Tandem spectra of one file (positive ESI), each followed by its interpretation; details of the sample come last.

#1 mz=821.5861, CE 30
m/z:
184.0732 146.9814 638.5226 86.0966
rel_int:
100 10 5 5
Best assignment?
Tentative composition C47H83NO8P+. Observed at 747 s.

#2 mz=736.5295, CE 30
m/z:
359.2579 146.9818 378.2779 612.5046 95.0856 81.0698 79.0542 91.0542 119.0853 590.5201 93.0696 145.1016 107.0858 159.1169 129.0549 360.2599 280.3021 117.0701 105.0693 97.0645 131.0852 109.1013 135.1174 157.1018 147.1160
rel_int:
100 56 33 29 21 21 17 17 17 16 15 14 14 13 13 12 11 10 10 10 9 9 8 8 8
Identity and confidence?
Tentative composition C42H75NO7P+. Estimated probability 0.73. Observed at 745 s.
Peak formulas, by exact mass: 79.0542 C6H7+; 81.0698 C6H9+; 91.0542 C7H7+; 93.0696 C7H9+; 95.0856 C7H11+; 97.0645 C6H9O+; 105.0693 C8H9+; 107.0858 C8H11+; 109.1013 C8H13+; 117.0701 C9H9+; 119.0853 C9H11+; 129.0549 C6H9O3+; 131.0852 C10H11+; 135.1174 C10H15+; 145.1016 C11H13+; 147.1160 C11H15+; 157.1018 C12H13+; 159.1169 C12H15+; 359.2579 C23H35O3+; 378.2779 C26H36NO+

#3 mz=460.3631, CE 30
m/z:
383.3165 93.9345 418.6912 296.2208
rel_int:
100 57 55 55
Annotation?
Tentative composition C25H50NO6+. Observed at 744 s.

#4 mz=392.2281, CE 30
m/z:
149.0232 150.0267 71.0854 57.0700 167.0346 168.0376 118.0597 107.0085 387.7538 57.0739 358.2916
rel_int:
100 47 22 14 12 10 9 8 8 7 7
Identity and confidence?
Tentative composition C18H34NO8+. This spectrum alone may not be enough to confirm it. Estimated probability 0.73. The spectrum may be mixed. Observed at 747 s.
Peak formulas, by exact mass: 57.0700 C4H9+; 71.0854 C5H11+; 149.0232 C8H5O3+

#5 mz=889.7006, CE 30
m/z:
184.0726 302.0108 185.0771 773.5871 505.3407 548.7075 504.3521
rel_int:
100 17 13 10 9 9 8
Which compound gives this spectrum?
A weak lead: PS O-43:2, C49H94NO9P, [M+NH4]+. This scan alone may not settle the call. Estimated probability 0.67. Observed at 747 s.
Peak formulas, by exact mass: 184.0726 C5H15NO4P+

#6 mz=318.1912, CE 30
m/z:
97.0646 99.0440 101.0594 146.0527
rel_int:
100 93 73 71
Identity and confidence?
Tentative composition C15H28NO6+. This scan alone may not settle the call. Estimated probability 0.83. Observed at 747 s.
Peak formulas, by exact mass: 97.0646 C6H9O+; 99.0440 C5H7O2+; 101.0594 C5H9O2+

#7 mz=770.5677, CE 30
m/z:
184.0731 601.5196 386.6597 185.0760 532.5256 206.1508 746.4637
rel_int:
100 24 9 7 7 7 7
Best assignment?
Tentative composition C43H81NO8P+. Estimated probability 0.57. Observed at 747 s.
Peak formulas, by exact mass: 184.0731 C5H15NO4P+; 601.5196 C39H69O4+

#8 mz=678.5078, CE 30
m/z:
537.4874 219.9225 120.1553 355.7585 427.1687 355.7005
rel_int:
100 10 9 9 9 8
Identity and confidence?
Tentative composition C41H69NNaO5+. This ion alone may not settle the call. Estimated probability 0.90. Observed at 747 s.
Peak formulas, by exact mass: 537.4874 C34H65O4+

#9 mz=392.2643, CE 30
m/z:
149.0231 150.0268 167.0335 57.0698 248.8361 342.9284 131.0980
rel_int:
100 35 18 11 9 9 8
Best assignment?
Tentative composition C19H38NO7+. This ion alone may not settle the call. Estimated probability 0.56. The spectrum may be mixed. Observed at 744 s.
Peak formulas, by exact mass: 57.0698 C4H9+; 149.0231 C8H5O3+; 167.0335 C8H7O4+

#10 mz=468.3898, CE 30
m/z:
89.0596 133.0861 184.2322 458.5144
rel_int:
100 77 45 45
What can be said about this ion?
Tentative composition C24H54NO7+. This scan alone may not settle the call. Estimated probability 0.70. Observed at 747 s.
Ranked candidates for C24H50O7 [M+NH4]+: Hexaethylene glycol monododecyl ether, CCCCCCCCCCCCOCCOCCOCCOCCOCCOCCO 11%; something else 89%

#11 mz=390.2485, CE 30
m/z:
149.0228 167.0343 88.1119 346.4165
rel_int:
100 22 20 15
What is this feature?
Tentative composition C19H36NO7+. This ion alone may not settle the call. Estimated probability 0.80. The spectrum may be mixed. Observed at 745 s.
Peak formulas, by exact mass: 88.1119 C5H14N+; 149.0228 C8H5O3+; 167.0343 C8H7O4+

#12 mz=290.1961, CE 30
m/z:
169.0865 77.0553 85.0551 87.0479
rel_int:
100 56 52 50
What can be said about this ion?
Tentative composition C14H28NO5+. This scan alone may not settle the call. Much of the strong signal is not assigned to this ion. The spectrum may be mixed. Observed at 745 s.

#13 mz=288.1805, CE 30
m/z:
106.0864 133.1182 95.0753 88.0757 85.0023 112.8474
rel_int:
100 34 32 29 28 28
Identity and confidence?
Ion formula C14H26NO5+; adduct and structure open. This scan alone may not settle the call. Estimated probability 0.96. Observed at 747 s.
Peak formulas, by exact mass: 88.0757 C4H10NO+; 106.0864 C4H12NO2+

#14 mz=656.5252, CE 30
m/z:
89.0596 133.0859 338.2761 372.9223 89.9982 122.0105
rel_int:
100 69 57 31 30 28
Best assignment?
Ion formula C41H70NO5+; adduct and structure open. Likely class: Glycerolipids. This scan alone may not settle the call. Estimated probability 0.96. Observed at 746 s.

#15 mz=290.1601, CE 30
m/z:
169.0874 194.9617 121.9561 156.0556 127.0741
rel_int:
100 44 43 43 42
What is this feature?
Tentative composition C13H24NO6+. This scan alone may not settle the call. Observed at 745 s.

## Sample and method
MS platform: Thermo Orbitrap ID-X Tribrid
Method: positive mode lipidomics, C18
Run type: pooled QC
Sample: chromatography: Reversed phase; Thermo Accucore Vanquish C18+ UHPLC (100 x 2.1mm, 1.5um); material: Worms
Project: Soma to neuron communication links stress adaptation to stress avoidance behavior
